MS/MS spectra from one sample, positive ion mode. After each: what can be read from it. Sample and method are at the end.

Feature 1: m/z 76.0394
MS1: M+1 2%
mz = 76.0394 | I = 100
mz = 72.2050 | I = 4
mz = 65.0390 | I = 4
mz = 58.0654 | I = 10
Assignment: Best ion formula, uncertain: C2H6NO2+. This scan alone may not settle the call. Retention time: 8.4 min. Collision energy 30.

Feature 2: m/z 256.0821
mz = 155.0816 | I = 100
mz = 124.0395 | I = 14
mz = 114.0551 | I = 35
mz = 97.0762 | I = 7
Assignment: Best ion formula, uncertain: C11H14NO6+. The spectrum may be mixed. Retention time: 8.4 min. Collision energy 30.

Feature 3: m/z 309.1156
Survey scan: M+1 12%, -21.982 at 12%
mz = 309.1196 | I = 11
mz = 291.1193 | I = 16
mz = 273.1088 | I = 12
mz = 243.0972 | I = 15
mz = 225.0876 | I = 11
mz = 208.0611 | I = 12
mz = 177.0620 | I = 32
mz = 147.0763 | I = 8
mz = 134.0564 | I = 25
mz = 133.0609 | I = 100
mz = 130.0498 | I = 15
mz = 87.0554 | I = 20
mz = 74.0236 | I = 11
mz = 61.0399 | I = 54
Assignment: By mass alone: 147.0763 C5H11N2O3+, 130.0498 C5H8NO3+, 87.0554 C3H7N2O+, 74.0236 C2H4NO2+. No formula scored well. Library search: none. Retention time: 8.6 min. Collision energy 30.

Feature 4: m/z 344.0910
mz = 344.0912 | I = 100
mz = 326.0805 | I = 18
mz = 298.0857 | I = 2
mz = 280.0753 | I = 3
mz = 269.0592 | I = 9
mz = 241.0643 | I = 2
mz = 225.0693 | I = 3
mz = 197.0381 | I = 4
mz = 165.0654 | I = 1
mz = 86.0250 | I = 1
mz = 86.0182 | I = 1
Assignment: Best ion formula, uncertain: C13H18N3O6S+. This scan alone may not settle the call. (p = 0.71). Retention time: 8.5 min. Collision energy 30.
Fragment ions: m/z 344.0912 C13H18N3O6S+ precursor | m/z 326.0805 C13H16N3O5S+ loss of H2O | m/z 298.0857 C12H16N3O4S+ loss of CH2O2 | m/z 280.0753 C12H14N3O3S+ loss of CH2O2 + H2O | m/z 269.0592 C11H13N2O4S+ loss of C2H5NO2 | m/z 241.0643 C10H13N2O3S+ | m/z 225.0693 C10H13N2O2S+ | m/z 197.0381 C8H9N2O2S+ | m/z 165.0654 C8H9N2O2+

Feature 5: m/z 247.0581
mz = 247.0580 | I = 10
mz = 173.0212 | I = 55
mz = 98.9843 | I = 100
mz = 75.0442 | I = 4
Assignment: Likely glycero-3-phospho-(1'-glycerol), O=P(O)(OCC(O)CO)OCC(O)CO (C6H15O8P, [M+H]+). (p = 0.72). Retention time: 8.5 min. Collision energy 30.
Chance of each structure for C6H15O8P [M+H]+: glycero-3-phospho-(1'-glycerol), O=P(O)(OCC(O)CO)OCC(O)CO, p=0.72 | O=P(O)(OCC(O)CO)OC(CO)CO, p=0.04 | none of these, p=0.24
Fragment ions: m/z 247.0580 C6H16O8P+ precursor | m/z 173.0212 C3H10O6P+ loss of C3H6O2 | m/z 98.9843 H4O4P+ | m/z 75.0442 C3H7O2+

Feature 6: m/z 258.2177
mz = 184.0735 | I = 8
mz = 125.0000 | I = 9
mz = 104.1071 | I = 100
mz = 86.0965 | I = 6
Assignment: Candidate ion formulas, none certain: C13H28N3O2+ 0.75. Top candidate: [M+H]+ of C13H27N3O2. If C13H28N3O2+: fragments: 104.1071 C5H14NO+, 86.0965 C5H12N+. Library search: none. The spectrum may be mixed. Retention time: 8.6 min. Collision energy 30.

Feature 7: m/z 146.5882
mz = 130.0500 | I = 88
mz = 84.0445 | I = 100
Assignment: No formula scored well. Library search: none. The spectrum may be mixed. Retention time: 8.5 min. Collision energy 30.

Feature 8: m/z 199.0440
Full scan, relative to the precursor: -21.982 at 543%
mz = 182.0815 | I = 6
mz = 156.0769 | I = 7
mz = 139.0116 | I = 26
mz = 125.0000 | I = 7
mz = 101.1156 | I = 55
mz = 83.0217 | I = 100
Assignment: Likely Allantoic acid, NC(=O)NC(NC(N)=O)C(=O)O (C4H8N4O4, [M+Na]+). Class: Carboxylic acids and derivatives. (p = 0.87). Retention time: 8.6 min. Collision energy 30.
Chance of each structure for C4H8N4O4 [M+Na]+: Allantoic acid, NC(=O)NC(NC(N)=O)C(=O)O, p=0.87 | none of these, p=0.13
Fragment ions: m/z 139.0116 C3H4N2NaO3+ loss of CH4N2O

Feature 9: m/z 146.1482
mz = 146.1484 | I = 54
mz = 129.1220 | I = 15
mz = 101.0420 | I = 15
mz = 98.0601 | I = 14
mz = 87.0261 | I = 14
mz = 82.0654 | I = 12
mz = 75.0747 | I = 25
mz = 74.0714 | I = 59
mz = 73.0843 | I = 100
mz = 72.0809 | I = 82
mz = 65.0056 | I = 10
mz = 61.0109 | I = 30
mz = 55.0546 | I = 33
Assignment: The ion is C6H17N4+. What was isolated is the M+1 isotope of that ion. The spectrum may be mixed. Retention time: 8.5 min. Collision energy 30.

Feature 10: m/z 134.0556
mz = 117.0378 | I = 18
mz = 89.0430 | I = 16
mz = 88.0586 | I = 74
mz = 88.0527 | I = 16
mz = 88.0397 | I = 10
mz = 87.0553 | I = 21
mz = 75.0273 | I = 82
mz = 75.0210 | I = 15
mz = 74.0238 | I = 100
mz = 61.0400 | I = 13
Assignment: Best ion formula, uncertain: C3H8N3O3+. This scan alone may not settle the call. Some main peaks are unassigned, so the spectrum may be mixed. The spectrum may be mixed. Retention time: 8.6 min. Collision energy 30.

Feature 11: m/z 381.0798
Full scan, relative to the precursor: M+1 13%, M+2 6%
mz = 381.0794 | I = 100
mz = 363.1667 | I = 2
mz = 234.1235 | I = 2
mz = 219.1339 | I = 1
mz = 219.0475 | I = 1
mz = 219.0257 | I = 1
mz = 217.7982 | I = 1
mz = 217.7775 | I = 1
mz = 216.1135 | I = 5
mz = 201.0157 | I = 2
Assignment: Best ion formula, uncertain: C15H18NaO10+. This scan alone may not settle the call. Retention time: 8.4 min. Collision energy 30.

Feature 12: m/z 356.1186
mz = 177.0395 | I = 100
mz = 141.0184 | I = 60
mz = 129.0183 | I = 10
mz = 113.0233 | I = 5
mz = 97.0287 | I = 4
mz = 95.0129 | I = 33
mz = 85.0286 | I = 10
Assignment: Tentatively ascorbyl glucoside, O=C1OC(C(O)CO)C(O)=C1OC1OC(CO)C(O)C(O)C1O or a related isomer (C12H18O11, [M+NH4]+). (p = 0.68). Retention time: 8.5 min. Collision energy 30.
Chance of each structure for C12H18O11 [M+NH4]+: ascorbyl glucoside, O=C1OC(C(O)CO)C(O)=C1OC1OC(CO)C(O)C(O)C1O, p=0.68 | O=C1OC(C(O)CO)C(OC2OC(CO)C(O)C(O)C2O)C1=O, p=0.13 | none of these, p=0.19
Fragment ions: m/z 177.0395 C6H9O6+ | m/z 141.0184 C6H5O4+ | m/z 129.0183 C5H5O4+ | m/z 113.0233 C5H5O3+ | m/z 97.0287 C5H5O2+ | m/z 95.0129 C5H3O2+ | m/z 85.0286 C4H5O2+

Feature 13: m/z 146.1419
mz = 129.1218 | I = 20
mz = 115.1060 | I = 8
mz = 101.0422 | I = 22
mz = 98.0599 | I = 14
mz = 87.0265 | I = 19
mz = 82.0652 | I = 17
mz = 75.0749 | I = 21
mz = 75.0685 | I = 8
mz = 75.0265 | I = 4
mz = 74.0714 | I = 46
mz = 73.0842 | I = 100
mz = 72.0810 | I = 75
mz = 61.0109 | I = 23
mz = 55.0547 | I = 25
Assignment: By mass alone: 74.0714 C2H8N3+, 72.0810 C4H10N+. No formula scored well. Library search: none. The spectrum may be mixed. Retention time: 8.4 min. Collision energy 30.

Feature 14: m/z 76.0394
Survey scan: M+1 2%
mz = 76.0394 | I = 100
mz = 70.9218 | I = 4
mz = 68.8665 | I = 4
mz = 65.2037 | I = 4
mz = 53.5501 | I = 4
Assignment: Best ion formula, uncertain: C2H6NO2+. This scan alone may not settle the call. Retention time: 8.3 min. Collision energy 30.

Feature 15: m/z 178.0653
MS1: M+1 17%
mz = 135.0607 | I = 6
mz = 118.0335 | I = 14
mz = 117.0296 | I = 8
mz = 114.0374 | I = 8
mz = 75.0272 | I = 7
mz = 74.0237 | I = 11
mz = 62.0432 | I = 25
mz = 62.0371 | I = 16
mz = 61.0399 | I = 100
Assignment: Likely Allantoic acid, NC(=O)NC(NC(N)=O)C(=O)O (C4H8N4O4, [M+H]+). Class: Carboxylic acids and derivatives. What was isolated is the M+1 isotope of that ion. (p = 0.84). Retention time: 8.5 min. Collision energy 30.

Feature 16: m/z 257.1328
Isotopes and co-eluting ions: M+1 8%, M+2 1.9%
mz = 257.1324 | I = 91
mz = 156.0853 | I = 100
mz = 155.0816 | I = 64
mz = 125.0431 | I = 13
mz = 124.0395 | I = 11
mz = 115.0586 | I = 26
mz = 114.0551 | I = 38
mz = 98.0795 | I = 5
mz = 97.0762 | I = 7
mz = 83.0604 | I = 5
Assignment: The ion is C11H18N3O4+. What was isolated is the M+1 isotope of that ion. Retention time: 8.4 min. Collision energy 30.

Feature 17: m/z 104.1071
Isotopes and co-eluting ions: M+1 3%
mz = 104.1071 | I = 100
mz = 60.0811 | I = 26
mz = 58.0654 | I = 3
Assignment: The ion is C5H14NO+. Class: Organonitrogen compounds. May be an in-source fragment. (p = 1.00). Retention time: 8.5 min. Collision energy 30.
Fragment ions: m/z 104.1071 C5H14NO+ precursor | m/z 60.0811 C3H10N+ loss of C2H4O | m/z 58.0654 C3H8N+ loss of C2H6O

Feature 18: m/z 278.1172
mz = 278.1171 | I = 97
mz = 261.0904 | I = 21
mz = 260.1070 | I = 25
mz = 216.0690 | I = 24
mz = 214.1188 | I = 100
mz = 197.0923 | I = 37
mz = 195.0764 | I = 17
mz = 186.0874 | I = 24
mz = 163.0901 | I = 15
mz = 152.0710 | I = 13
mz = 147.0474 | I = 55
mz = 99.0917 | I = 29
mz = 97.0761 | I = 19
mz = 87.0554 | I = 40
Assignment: Precursor loses NH3 to 261.0904, H2O to 260.1070. By mass alone: 152.0710 C8H10NO2+, 99.0917 C5H11N2+, 97.0761 C5H9N2+, 87.0554 C3H7N2O+. No formula scored well. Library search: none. Retention time: 8.6 min. Collision energy 30.

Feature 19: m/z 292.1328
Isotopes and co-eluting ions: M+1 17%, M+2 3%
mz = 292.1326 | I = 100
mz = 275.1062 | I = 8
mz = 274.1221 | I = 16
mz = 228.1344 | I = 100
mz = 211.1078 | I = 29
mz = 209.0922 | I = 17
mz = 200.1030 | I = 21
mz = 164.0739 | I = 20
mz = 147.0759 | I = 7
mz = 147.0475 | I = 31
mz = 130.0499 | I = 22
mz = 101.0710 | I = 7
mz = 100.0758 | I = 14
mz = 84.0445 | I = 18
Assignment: Ion C11H22N3O4S+, likely [M+H]+ of C11H21N3O4S; structure open. Class: Carboxylic acids and derivatives. (p = 0.85). Retention time: 8.3 min. Collision energy 30.
Fragment ions: m/z 292.1326 C11H22N3O4S+ precursor | m/z 275.1062 C11H19N2O4S+ loss of NH3 | m/z 274.1221 C11H20N3O3S+ loss of H2O | m/z 228.1344 C10H18N3O3+ loss of CH4OS | m/z 211.1078 C10H15N2O3+ loss of CH7NOS | m/z 209.0922 C10H13N2O3+ loss of CH9NOS | m/z 200.1030 C8H14N3O3+ loss of C3H8OS | m/z 164.0739 C6H14NO2S+ | m/z 147.0759 C5H11N2O3+ | m/z 147.0475 C6H11O2S+ | m/z 130.0499 C5H8NO3+ | m/z 101.0710 C4H9N2O+ | m/z 100.0758 C5H10NO+ | m/z 84.0445 C4H6NO+

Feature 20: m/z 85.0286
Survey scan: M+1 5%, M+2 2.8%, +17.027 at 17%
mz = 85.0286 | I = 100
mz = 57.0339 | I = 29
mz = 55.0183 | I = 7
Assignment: Ion C4H5O2+, likely [M+H]+ of C4H4O2; structure open. (p = 0.86). Retention time: 8.3 min. Collision energy 30.
Chance of each structure for C4H6O3 [M+H-H2O]+: T-HCA, O=C(O)C=CCO, p=0.11 | none of these, p=0.89
Fragment ions: m/z 85.0286 C4H5O2+ precursor | m/z 57.0339 C3H5O+ loss of CO | m/z 55.0183 C3H3O+ loss of CH2O

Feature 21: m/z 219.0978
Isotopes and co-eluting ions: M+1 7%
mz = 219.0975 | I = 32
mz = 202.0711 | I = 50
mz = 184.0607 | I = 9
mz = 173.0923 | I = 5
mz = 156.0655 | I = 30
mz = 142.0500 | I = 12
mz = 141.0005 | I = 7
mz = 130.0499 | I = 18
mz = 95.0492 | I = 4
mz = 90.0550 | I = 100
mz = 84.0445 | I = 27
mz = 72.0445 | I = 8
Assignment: Likely gamma-glutamyl-beta-alanine, NC(CCC(=O)NCCC(=O)O)C(=O)O (C8H14N2O5, [M+H]+). Class: Carboxylic acids and derivatives. (p = 0.78). Retention time: 8.6 min. Collision energy 30.
Chance of each structure for C8H14N2O5 [M+H]+: gamma-glutamyl-beta-alanine, NC(CCC(=O)NCCC(=O)O)C(=O)O, p=0.78 | CC(NC(=O)CCC(N)C(=O)O)C(=O)O, p=0.04 | none of these, p=0.18
Fragment ions: m/z 219.0975 C8H15N2O5+ precursor | m/z 202.0711 C8H12NO5+ loss of NH3 | m/z 184.0607 C8H10NO4+ loss of H2O + NH3 | m/z 173.0923 C7H13N2O3+ loss of CH2O2 | m/z 156.0655 C7H10NO3+ loss of CH5NO2 | m/z 142.0500 C6H8NO3+ loss of C2H7NO2 | m/z 130.0499 C5H8NO3+ loss of C3H7NO2 | m/z 95.0492 C6H7O+ | m/z 90.0550 C3H8NO2+ | m/z 84.0445 C4H6NO+ | m/z 72.0445 C3H6NO+

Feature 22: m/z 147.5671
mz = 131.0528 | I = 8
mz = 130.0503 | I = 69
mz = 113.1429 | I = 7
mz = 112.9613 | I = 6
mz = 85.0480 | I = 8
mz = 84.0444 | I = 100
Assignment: No formula scored well. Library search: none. The spectrum may be mixed. Retention time: 8.5 min. Collision energy 30.

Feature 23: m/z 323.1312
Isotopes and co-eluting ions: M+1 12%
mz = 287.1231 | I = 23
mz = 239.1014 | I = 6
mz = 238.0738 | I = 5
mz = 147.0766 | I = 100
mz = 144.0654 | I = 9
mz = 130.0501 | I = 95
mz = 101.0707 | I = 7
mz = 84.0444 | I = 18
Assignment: By mass alone: 147.0766 C5H11N2O3+, 144.0654 C6H10NO3+, 130.0501 C5H8NO3+, 101.0707 C4H9N2O+, 84.0444 C4H6NO+. No formula scored well. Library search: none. Retention time: 8.5 min. Collision energy 30.

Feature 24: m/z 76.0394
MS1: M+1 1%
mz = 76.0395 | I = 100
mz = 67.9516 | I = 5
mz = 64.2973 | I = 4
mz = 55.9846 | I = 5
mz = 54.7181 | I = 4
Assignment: Best ion formula, uncertain: C2H6NO2+. This scan alone may not settle the call. Retention time: 8.4 min. Collision energy 30.

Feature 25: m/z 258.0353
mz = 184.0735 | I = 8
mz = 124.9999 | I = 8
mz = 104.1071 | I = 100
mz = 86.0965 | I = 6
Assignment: No formula scored well. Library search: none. The spectrum may be mixed. Retention time: 8.5 min. Collision energy 30.

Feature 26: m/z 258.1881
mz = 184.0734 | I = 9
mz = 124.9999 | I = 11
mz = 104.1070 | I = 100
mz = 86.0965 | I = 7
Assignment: By mass alone: 104.1070 C5H14NO+, 86.0965 C5H12N+. No formula scored well. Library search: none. The spectrum may be mixed. Retention time: 8.5 min. Collision energy 30.

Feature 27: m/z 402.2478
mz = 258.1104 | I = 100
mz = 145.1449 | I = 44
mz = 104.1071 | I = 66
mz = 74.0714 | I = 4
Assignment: By mass alone: 145.1449 C6H17N4+, 104.1071 C5H14NO+. Candidate ion formulas, none certain: C19H33N5NaO3+ 0.09. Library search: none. Retention time: 8.5 min. Collision energy 30.

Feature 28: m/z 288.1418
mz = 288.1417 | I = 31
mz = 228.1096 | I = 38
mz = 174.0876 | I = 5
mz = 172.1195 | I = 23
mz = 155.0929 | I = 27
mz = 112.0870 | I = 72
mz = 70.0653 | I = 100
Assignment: By mass alone: 172.1195 C6H14N5O+, 155.0929 C6H11N4O+, 112.0870 C5H10N3+, 70.0653 C4H8N+. No formula scored well. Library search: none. Retention time: 8.6 min. Collision energy 30.

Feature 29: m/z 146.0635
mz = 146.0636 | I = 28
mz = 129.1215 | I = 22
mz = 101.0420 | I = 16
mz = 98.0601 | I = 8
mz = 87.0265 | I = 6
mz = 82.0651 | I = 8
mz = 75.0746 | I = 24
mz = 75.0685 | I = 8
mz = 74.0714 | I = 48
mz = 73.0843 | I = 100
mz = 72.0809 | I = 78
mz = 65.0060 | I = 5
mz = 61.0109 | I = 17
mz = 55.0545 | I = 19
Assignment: The ion is C6H12NOS+. The spectrum may be mixed. Retention time: 8.4 min. Collision energy 30.

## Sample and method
Source: Arabidopsis thaliana
Instrument: Thermo Q Exactive HF hybrid Orbitrap
Material: plant tissue
Method: HILIC amide, positive mode
Title: Arabidopsis Nit1 knockout metabolomics
Accession: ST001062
